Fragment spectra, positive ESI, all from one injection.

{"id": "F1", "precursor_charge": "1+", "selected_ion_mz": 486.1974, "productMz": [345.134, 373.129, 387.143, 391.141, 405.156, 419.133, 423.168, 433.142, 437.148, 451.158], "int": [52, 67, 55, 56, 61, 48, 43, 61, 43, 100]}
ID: Likely formula C22H28O11 ([M+NH4]+, ion C22H32NO11+). tR 5.0 min.

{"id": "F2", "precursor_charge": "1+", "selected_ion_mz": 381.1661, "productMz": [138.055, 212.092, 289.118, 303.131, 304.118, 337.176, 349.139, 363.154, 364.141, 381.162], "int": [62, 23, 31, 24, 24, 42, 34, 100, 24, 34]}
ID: Ion formula C18H25N2O7+; adduct and structure open. A better scan would help confirm this. tR 5.0 min.

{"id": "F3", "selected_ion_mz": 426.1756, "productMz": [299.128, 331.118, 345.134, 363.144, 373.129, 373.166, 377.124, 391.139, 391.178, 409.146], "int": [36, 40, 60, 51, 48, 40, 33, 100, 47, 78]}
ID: Likely formula C20H24O9 ([M+NH4]+, ion C20H28NO9+). tR 5.0 min.

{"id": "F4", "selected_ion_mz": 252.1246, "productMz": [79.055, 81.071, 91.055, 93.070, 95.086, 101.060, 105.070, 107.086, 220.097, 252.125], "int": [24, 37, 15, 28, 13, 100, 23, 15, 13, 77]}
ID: Ion formula probably C13H18NO4+. (p = 0.79). tR 5.0 min.
Assigned peaks: 252.125 C13H18NO4+ (precursor); 107.086 C8H11+; 105.070 C8H9+; 101.060 C5H9O2+; 95.086 C7H11+; 93.070 C7H9+; 91.055 C7H7+; 81.071 C6H9+; 79.055 C6H7+

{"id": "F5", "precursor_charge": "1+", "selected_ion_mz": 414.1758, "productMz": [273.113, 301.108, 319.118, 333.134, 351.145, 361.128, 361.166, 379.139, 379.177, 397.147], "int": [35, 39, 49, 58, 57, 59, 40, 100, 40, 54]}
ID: Likely formula C19H24O9 ([M+NH4]+, ion C19H28NO9+). (p = 0.96). tR 5.1 min.
Assigned peaks: 351.145 C18H23O7+ (CH5NO2 lost); 333.134 C18H21O6+ (CH7NO3 lost); 319.118 C17H19O6+ (C2H9NO3 lost); 301.108 C17H17O5+; 273.113 C16H17O4+

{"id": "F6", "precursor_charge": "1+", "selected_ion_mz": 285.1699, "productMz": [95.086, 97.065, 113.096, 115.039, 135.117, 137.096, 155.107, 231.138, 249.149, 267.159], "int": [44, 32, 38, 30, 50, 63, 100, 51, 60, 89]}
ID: Likely formula C15H24O5 ([M+H]+, ion C15H25O5+). (p = 0.87). tR 5.1 min.
Assigned peaks: 267.159 C15H23O4+ (H2O lost); 231.138 C15H19O2+ (3 H2O lost); 155.107 C9H15O2+; 137.096 C9H13O+; 135.117 C10H15+; 115.039 C5H7O3+; 113.096 C7H13O+; 97.065 C6H9O+; 95.086 C7H11+

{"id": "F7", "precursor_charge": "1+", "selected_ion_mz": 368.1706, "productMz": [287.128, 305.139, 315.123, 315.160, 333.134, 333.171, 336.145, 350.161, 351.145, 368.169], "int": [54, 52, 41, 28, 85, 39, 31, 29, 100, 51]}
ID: Mass differences fit NH3 to 351.145, H2O to 350.161, CH4O to 336.145, H2O + NH3 to 333.134. Formula candidates: C18H26NO7+ 0.94. Under C18H26NO7+: assigned ions: 351.145 C18H23O7+, 350.161 C18H24NO6+, 336.145 C17H22NO6+, 315.123 C18H19O5+, 287.128 C17H19O4+. tR 5.1 min.

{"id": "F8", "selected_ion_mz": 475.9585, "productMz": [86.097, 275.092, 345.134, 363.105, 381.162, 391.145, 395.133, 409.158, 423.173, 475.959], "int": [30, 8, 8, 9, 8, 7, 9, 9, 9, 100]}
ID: Small ions: 86.097 C5H12N+. tR 5.2 min.

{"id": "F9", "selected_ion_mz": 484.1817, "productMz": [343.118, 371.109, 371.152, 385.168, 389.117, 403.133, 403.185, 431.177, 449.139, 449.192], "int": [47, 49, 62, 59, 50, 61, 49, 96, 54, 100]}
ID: Ion formula probably C22H30NO11+. tR 5.2 min.

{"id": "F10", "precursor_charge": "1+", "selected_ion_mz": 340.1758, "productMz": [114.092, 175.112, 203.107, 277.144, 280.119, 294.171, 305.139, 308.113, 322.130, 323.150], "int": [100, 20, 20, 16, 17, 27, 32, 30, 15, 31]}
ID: Mass differences fit NH3 to 323.150, H2O + NH3 to 305.139, CH2O2 to 294.171. Small ions: 114.092 C6H12NO+. tR 5.2 min.

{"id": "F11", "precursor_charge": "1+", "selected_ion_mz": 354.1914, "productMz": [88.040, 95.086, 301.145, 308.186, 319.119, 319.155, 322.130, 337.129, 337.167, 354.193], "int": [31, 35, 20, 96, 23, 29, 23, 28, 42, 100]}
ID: Likely formula C18H27NO6 ([M+H]+, ion C18H28NO6+). (p = 0.90). tR 5.3 min.
Assigned peaks: 354.193 C18H28NO6+ (precursor); 337.167 C18H25O6+ (NH3 lost); 319.155 C18H23O5+ (H2O + NH3 lost); 301.145 C18H21O4+ (2 H2O + NH3 lost); 95.086 C7H11+; 88.040 C3H6NO2+

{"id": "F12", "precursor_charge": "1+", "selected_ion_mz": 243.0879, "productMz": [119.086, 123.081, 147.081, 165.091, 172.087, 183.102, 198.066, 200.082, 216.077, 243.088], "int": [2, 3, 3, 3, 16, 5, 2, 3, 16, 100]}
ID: [M+H]+ of C12H10N4O2; probably lumichrome, Cc1cc2nc3[nH]c(=O)[nH]c(=O)c3nc2cc1C or a near isomer. (p = 0.89). tR 5.3 min.
Assigned peaks: 243.088 C12H11N4O2+ (precursor); 216.077 C11H10N3O2+ (HCN lost); 200.082 C11H10N3O+ (HNCO lost); 198.066 C11H8N3O+ (CH3NO lost); 172.087 C10H10N3+ (C2HNO2 lost); 147.081 C10H11O+ (C2N4O lost); 119.086 C9H11+

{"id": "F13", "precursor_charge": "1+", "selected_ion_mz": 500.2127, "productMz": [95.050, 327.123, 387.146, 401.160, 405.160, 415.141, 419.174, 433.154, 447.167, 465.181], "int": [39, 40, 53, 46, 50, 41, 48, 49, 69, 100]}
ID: Ion formula C23H34NO11+; adduct and structure open. tR 5.3 min.

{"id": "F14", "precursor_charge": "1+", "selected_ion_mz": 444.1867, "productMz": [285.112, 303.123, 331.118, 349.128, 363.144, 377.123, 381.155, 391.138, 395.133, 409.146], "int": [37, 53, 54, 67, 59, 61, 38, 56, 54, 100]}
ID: Ion formula probably C20H30NO10+. A better scan would help confirm this. tR 5.3 min.

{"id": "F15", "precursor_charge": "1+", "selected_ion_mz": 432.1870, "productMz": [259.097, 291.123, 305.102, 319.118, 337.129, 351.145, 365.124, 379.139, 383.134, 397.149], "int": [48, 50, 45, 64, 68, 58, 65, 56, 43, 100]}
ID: Likely formula C19H26O10 ([M+NH4]+, ion C19H30NO10+). (p = 0.93). tR 5.3 min.
Assigned peaks: 365.124 C18H21O8+ (CH9NO2 lost); 351.145 C18H23O7+ (CH7NO3 lost); 337.129 C17H21O7+ (C2H9NO3 lost); 319.118 C17H19O6+; 291.123 C16H19O5+

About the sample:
Source given for the study: environmental samples
Mass spectrometer: Q Exactive
Extract: solid-phase extraction, PPL cartridge
Material: seawater dissolved organic matter
Setting: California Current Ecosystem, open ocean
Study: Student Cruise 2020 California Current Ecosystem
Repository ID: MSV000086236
